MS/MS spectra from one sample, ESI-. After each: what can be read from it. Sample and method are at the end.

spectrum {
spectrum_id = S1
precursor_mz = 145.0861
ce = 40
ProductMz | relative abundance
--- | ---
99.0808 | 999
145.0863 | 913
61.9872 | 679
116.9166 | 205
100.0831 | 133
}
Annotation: Ion formula probably C7H13O3-. Eluted at 5.8 min.

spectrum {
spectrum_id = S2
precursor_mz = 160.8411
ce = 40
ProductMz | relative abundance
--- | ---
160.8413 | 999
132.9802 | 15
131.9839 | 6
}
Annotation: Likely inorganic or metal-containing ion. A better scan would help confirm this. Eluted at 5.8 min.

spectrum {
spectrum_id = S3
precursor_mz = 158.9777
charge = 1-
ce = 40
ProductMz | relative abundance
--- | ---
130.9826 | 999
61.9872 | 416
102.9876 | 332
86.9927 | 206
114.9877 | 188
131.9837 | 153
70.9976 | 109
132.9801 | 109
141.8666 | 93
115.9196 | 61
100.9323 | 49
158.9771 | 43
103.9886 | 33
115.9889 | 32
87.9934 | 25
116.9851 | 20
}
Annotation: Likely inorganic or metal-containing ion. A better scan would help confirm this. Eluted at 5.8 min.

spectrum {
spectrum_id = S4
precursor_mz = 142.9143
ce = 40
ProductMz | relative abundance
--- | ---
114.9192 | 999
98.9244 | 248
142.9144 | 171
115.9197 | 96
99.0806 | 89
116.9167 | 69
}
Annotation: Likely inorganic or metal-containing ion. Eluted at 5.8 min.

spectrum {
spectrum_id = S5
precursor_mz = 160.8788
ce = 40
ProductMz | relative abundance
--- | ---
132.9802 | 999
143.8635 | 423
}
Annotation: Likely inorganic or metal-containing ion. A better scan would help confirm this. The spectrum may be mixed. Eluted at 5.8 min.

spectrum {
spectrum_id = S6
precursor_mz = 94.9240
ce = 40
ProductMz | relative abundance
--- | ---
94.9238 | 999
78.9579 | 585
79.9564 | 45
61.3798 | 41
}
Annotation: Likely inorganic or metal-containing ion. A better scan would help confirm this. Eluted at 5.8 min.

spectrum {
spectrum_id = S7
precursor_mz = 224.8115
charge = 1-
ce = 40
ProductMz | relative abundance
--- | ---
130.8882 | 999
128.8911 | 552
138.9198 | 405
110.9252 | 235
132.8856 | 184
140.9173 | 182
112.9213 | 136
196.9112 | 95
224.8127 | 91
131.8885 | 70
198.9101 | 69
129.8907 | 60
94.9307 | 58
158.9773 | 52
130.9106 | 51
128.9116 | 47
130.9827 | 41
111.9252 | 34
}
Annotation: Likely inorganic or metal-containing ion. Eluted at 5.8 min.

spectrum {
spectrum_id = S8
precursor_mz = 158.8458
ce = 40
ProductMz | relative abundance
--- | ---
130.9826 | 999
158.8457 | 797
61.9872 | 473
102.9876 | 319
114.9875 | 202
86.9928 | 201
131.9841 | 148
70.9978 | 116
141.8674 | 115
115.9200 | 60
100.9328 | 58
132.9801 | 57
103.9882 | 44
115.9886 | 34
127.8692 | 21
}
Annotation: Likely inorganic or metal-containing ion. A better scan would help confirm this. The spectrum may be mixed. Eluted at 5.8 min.

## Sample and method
Organism: Homo sapiens
MS platform: Thermo Q Exactive HF-X Orbitrap
Sample metadata: strain: SNU-668 Erastin-resistant; material: gastric cancer cells; genotype: ESRP1 knockdown (shRNA); method: negative ion mode; treatment: Knockout
Title: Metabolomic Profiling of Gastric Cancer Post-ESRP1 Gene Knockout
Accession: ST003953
